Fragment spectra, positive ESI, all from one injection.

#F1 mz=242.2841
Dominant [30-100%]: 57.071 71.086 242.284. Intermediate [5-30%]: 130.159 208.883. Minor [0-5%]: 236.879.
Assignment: Low-mass fragments fit 130.159 C8H20N+, 71.086 C5H11+. No confident formula. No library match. Elutes at 4.5 min.

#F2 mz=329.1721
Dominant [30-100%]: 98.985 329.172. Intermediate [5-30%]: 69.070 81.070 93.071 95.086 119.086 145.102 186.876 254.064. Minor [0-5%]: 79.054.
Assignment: Low-mass fragments fit 145.102 C11H13+, 119.086 C9H11+, 95.086 C7H11+, 93.071 C7H9+, 81.070 C6H9+, 79.054 C6H7+, 69.070 C5H9+. No confident formula. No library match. Elutes at 4.5 min.

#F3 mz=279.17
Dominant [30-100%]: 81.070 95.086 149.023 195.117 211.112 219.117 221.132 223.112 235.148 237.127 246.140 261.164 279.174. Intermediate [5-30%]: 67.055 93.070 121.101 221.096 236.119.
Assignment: Low-mass fragments fit 149.023 C8H5O3+, 95.086 C7H11+, 93.070 C7H9+, 81.070 C6H9+, 67.055 C5H7+. No confident formula. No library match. Elutes at 4.5 min.

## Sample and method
Sample origin: Euphorbiaceae
Mass spectrometer: Q-Exactive Plus
Preparation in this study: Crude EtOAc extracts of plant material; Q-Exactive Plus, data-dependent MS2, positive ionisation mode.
Method: Q-Exactive Plus, ddMS2, positive mode
Setting: New Caledonia
Extract: ethyl acetate
Material: plant crude extract
Data set: New Caledonian Euphorbiaceae part1
MassIVE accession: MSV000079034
